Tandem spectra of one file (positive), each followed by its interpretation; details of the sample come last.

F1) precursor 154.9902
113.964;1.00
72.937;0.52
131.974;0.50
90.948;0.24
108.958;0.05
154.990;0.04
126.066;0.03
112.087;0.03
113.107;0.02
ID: Likely inorganic or metal-containing ion. It comes off at 538 s.

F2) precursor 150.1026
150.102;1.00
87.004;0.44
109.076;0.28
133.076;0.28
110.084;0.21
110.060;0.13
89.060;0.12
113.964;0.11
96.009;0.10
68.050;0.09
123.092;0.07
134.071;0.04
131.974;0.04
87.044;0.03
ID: The ion is C8H12N3+. It comes off at 556 s.
Assigned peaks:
68.050 = C4H6N+ (C4H6N2 lost)
109.076 = C6H9N2+ (C2H3N lost)
123.092 = C7H11N2+ (HCN lost)
133.076 = C8H9N2+ (NH3 lost)
134.071 = C7H8N3+ (CH4 lost)
150.102 = precursor

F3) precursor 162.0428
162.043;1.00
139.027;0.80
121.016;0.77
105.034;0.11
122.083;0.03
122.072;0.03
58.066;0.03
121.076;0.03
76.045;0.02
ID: Likely calcium adduct ion: CaC2H10N4O2+. It comes off at 537 s.

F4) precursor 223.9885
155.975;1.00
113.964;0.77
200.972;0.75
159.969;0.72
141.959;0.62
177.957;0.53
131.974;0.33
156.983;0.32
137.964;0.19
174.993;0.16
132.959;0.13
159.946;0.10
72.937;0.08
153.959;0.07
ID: Likely inorganic or metal-containing ion. It comes off at 551 s.

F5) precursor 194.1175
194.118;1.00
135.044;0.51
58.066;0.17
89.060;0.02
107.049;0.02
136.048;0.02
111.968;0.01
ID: Tentatively (4-carboxyphenyl)methyl-trimethylazanium, C[N+](C)(C)Cc1ccc(C(=O)O)cc1 (C11H16NO2, [M]+). It comes off at 531 s.
Candidates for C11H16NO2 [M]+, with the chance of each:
0.58 (4-carboxyphenyl)methyl-trimethylazanium, C[N+](C)(C)Cc1ccc(C(=O)O)cc1
0.06 (3-carboxyphenyl)methyl-trimethylazanium, C[N+](C)(C)Cc1cccc(C(=O)O)c1
0.36 other
Assigned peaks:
58.066 = C3H8N+
107.049 = C7H7O+ (C4H9NO lost)
135.044 = C8H7O2+ (C3H9N lost)
194.118 = precursor

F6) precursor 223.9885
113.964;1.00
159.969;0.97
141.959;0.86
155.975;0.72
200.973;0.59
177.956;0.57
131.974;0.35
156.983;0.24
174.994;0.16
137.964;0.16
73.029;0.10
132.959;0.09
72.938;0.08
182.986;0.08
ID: Likely inorganic or metal-containing ion. It comes off at 530 s.

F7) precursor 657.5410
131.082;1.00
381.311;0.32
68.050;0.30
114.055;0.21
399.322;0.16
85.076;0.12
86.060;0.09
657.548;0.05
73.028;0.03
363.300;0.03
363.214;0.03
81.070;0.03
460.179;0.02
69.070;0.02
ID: Tentative formulas, best first: C37H73N2O7+ (score 0.55, explains 94%). If C37H73N2O7+: fragments: 399.322 C22H43N2O4+, 381.311 C22H41N2O3+, 131.082 C5H11N2O2+, 114.055 C5H8NO2+, 86.060 C4H8NO+, 85.076 C4H9N2+, 68.050 C4H6N+. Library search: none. It comes off at 557 s.

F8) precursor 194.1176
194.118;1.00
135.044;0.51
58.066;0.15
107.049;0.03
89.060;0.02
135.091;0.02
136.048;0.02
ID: Tentatively (4-carboxyphenyl)methyl-trimethylazanium, C[N+](C)(C)Cc1ccc(C(=O)O)cc1 (C11H16NO2, [M]+). It comes off at 562 s.
Candidates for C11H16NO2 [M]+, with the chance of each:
0.57 (4-carboxyphenyl)methyl-trimethylazanium, C[N+](C)(C)Cc1ccc(C(=O)O)cc1
0.06 (3-carboxyphenyl)methyl-trimethylazanium, C[N+](C)(C)Cc1cccc(C(=O)O)c1
0.37 other
Assigned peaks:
58.066 = C3H8N+
107.049 = C7H7O+ (C4H9NO lost)
135.044 = C8H7O2+ (C3H9N lost)
194.118 = precursor

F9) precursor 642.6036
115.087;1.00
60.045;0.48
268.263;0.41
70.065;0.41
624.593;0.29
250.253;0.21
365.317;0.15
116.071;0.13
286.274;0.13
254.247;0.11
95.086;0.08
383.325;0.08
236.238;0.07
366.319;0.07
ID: Best ion formula, uncertain: C39H80NO5+. A better scan would help confirm this. It comes off at 557 s.
Assigned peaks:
60.045 = C2H6NO+
70.065 = C4H8N+
95.086 = C7H11+
116.071 = C5H10NO2+
236.238 = C16H30N+
250.253 = C17H32N+
254.247 = C16H32NO+
268.263 = C17H34NO+
286.274 = C17H36NO2+
624.593 = C39H78NO4+ (H2O lost)

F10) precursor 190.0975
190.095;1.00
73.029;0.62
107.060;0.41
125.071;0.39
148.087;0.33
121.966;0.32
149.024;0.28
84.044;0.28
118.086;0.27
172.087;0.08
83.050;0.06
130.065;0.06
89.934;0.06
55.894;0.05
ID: Precursor loses H2O to 172.087, C2H2O to 148.087. Small ions: 172.087 C10H10N3+, 148.087 C8H10N3+, 130.065 C9H8N+, 107.060 C6H7N2+, 84.044 C4H6NO+, 83.050 C5H7O+. Commonly read as 84.044 (glutamate or glutamine fragment), though other structures fit. Formula: undetermined. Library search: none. It comes off at 534 s.

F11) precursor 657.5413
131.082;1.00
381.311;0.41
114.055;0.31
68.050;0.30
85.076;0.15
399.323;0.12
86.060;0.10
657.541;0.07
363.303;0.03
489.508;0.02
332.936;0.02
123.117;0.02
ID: Tentative formulas, best first: C37H73N2O7+ (score 0.73, explains 89%). If C37H73N2O7+: main product ions: 399.323 C22H43N2O4+, 381.311 C22H41N2O3+, 131.082 C5H11N2O2+, 114.055 C5H8NO2+, 86.060 C4H8NO+, 85.076 C4H9N2+, 68.050 C4H6N+. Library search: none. It comes off at 535 s.

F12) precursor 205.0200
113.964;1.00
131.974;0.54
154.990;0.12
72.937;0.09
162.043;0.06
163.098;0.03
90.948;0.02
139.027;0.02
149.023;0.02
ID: Likely inorganic or metal-containing ion. It comes off at 530 s.

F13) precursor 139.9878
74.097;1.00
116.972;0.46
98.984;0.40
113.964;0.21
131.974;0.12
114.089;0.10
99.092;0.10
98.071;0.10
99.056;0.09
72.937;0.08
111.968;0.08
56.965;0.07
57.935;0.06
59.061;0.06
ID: Likely inorganic or metal-containing ion. A better scan would help confirm this. It comes off at 530 s.

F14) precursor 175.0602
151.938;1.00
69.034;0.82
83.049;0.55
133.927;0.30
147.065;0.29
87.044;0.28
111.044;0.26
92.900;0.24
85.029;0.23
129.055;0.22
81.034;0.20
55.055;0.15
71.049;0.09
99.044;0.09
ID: Likely formula C7H10O5 ([M+H]+, ion C7H11O5+). It comes off at 542 s.
Candidates, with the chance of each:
0.24 O=COC1COC2C(O)COC12 as [M+H]+
0.06 [2-(3,4-dihydroxyoxolan-2-yl)-2-hydroxyethyl] formate, O=COCC(O)C1OCC(O)C1O as [M+H-H2O]+
0.06 3,5,10,11-tetraoxatricyclo[6.2.1.02,6]undecan-7-ol, OC1C2COC(O2)C2OCOC12 as [M+H]+
0.64 other
Assigned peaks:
55.055 = C4H7+
69.034 = C4H5O+
71.049 = C4H7O+
81.034 = C5H5O+ (C2H6O4 lost)
83.049 = C5H7O+ (C2H4O4 lost)
85.029 = C4H5O2+ (C3H6O3 lost)
87.044 = C4H7O2+ (C3H4O3 lost)
99.044 = C5H7O2+ (C2H4O3 lost)
111.044 = C6H7O2+ (CH2O2 + H2O lost)
129.055 = C6H9O3+ (CH2O2 lost)
147.065 = C6H11O4+ (CO lost)

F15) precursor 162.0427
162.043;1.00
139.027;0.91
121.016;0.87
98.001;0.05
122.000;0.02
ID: Likely calcium adduct ion: CaC2H10N4O2+. It comes off at 562 s.

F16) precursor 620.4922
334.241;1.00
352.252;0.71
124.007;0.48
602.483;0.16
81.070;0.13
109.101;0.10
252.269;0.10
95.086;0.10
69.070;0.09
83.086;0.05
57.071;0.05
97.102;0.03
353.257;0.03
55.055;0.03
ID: [M+H]+ of C34H69NO6S; a weak lead is Sulfobacin A, CC(C)CCCCCCCCCCCC(O)CC(=O)NC(CS(=O)(=O)O)C(O)CCCCCCCCCCCC(C)C or something close to it. It comes off at 548 s.
Candidates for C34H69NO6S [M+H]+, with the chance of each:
0.37 Sulfobacin A, CC(C)CCCCCCCCCCCC(O)CC(=O)NC(CS(=O)(=O)O)C(O)CCCCCCCCCCCC(C)C
0.09 CCCCCCCCCCCCCCCC(O)C(=O)NC(CS(=O)(=O)O)C(O)CCCCCCCCCCCCCC
0.54 other
Assigned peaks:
57.071 = C4H9+
69.070 = C5H9+
81.070 = C6H9+
83.086 = C6H11+
95.086 = C7H11+
109.101 = C8H13+
124.007 = C2H6NO3S+
252.269 = C17H34N+
334.241 = C17H36NO3S+
352.252 = C17H38NO4S+
602.483 = C34H68NO5S+ (H2O lost)

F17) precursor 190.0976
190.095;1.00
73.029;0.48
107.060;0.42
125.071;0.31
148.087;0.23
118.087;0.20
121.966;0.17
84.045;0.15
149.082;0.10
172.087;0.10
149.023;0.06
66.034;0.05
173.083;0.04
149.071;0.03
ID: Precursor loses H2O to 172.087, C2H2O to 148.087. Small ions: 149.082 C7H9N4+, 148.087 C8H10N3+, 107.060 C6H7N2+, 84.045 C4H6NO+, 66.034 C4H4N+. Commonly read as 84.045 (glutamate or glutamine fragment), though other structures fit. Formula: undetermined. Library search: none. It comes off at 556 s.

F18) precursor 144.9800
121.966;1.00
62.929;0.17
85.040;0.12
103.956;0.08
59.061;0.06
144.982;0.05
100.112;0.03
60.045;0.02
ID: Formula: undetermined. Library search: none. It comes off at 548 s.

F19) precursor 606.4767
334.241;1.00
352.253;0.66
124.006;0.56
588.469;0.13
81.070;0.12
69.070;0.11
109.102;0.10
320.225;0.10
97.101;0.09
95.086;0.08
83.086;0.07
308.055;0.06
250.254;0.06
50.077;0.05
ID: Likely formula C33H67NO6S ([M+H]+, ion C33H68NO6S+). It comes off at 534 s.
Candidates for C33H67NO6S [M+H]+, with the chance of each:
0.07 CC(C)CCCCCCCCCCCC(O)C(=O)NC(CS(=O)(=O)O)C(O)CCCCCCCCCCCC(C)C (in silico)
0.04 CCCCCCCCCCCCCCC(O)C(=O)NC(CS(=O)(=O)O)C(O)CCCCCCCCCCCCCC
0.89 other
Assigned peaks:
69.070 = C5H9+
81.070 = C6H9+
83.086 = C6H11+
95.086 = C7H11+
97.101 = C7H13+
109.102 = C8H13+
124.006 = C2H6NO3S+
250.254 = C17H32N+
320.225 = C16H34NO3S+
334.241 = C17H36NO3S+
352.253 = C17H38NO4S+

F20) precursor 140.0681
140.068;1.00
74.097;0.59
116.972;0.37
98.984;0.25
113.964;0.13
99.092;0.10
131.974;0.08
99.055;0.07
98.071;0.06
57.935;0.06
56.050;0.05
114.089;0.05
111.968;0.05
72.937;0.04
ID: Small ions: 99.055 C4H7N2O+, 98.071 C4H8N3+, 56.050 C3H6N+. Formula: undetermined. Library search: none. It comes off at 534 s.

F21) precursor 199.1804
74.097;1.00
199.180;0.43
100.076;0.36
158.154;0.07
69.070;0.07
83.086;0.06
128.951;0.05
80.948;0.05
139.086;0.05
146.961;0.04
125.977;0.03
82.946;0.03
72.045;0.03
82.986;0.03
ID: Likely formula C11H22N2O ([M+H]+, ion C11H23N2O+). It comes off at 558 s.
Candidates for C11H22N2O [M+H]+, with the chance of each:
0.19 3-cyclohexyl-1,1-diethylurea, CCN(CC)C(=O)NC1CCCCC1
0.81 other
Assigned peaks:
69.070 = C5H9+
74.097 = C4H12N+
83.086 = C6H11+
100.076 = C5H10NO+ (C6H13N lost)
158.154 = C9H20NO+ (C2H3N lost)
199.180 = precursor

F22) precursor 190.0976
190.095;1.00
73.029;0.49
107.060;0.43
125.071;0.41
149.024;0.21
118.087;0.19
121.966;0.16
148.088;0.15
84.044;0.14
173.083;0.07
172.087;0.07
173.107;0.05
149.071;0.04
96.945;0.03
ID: Precursor loses H2O to 172.087, C2H2O to 148.088. Small ions: 172.087 C10H10N3+, 107.060 C6H7N2+, 84.044 C4H6NO+. Commonly read as 84.044 (glutamate or glutamine fragment), though other structures fit. Formula: undetermined. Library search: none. It comes off at 545 s.

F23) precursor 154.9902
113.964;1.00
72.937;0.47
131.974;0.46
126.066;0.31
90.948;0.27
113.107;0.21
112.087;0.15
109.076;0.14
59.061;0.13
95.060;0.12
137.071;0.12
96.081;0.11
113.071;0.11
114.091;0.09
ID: Likely iron adduct ion: FeC4H7N2O+. It comes off at 562 s.

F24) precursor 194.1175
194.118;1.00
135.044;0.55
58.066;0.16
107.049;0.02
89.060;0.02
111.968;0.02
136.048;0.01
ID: Tentatively (4-carboxyphenyl)methyl-trimethylazanium, C[N+](C)(C)Cc1ccc(C(=O)O)cc1 (C11H16NO2, [M]+). It comes off at 541 s.
Candidates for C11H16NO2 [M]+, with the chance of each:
0.58 (4-carboxyphenyl)methyl-trimethylazanium, C[N+](C)(C)Cc1ccc(C(=O)O)cc1
0.06 (3-carboxyphenyl)methyl-trimethylazanium, C[N+](C)(C)Cc1cccc(C(=O)O)c1
0.36 other
Assigned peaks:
58.066 = C3H8N+
107.049 = C7H7O+ (C4H9NO lost)
135.044 = C8H7O2+ (C3H9N lost)
194.118 = precursor

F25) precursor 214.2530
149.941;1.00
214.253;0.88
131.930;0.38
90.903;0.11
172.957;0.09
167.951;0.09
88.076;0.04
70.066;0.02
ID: Best ion formula, uncertain: C14H32N+. Some main peaks are unassigned, so the spectrum may be mixed. It comes off at 542 s.

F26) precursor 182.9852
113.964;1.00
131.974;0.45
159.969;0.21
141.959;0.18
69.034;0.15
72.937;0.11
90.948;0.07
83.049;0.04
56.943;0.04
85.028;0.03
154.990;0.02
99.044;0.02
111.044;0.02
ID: Likely inorganic or metal-containing ion. It comes off at 546 s.

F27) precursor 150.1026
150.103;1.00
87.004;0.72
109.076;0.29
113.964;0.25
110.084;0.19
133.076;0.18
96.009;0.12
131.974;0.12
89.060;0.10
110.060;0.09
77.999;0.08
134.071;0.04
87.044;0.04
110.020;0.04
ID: The ion is C8H12N3+. A better scan would help confirm this. It comes off at 546 s.

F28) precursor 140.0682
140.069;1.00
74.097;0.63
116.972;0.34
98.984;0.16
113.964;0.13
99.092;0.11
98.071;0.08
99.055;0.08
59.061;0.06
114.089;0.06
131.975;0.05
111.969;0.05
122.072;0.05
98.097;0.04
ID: Small ions: 99.055 C4H7N2O+, 98.071 C4H8N3+. Formula: undetermined. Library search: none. It comes off at 544 s.

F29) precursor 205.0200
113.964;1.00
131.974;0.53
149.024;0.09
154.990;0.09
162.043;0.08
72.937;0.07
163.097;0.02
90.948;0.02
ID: Likely inorganic or metal-containing ion. It comes off at 541 s.

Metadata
Acquired on: Q Exactive
Run details: method: C18 reversed-phase UHPLC, Q Exactive, positive mode; run type: blank
Title: EMP 500 Metabolomics
MassIVE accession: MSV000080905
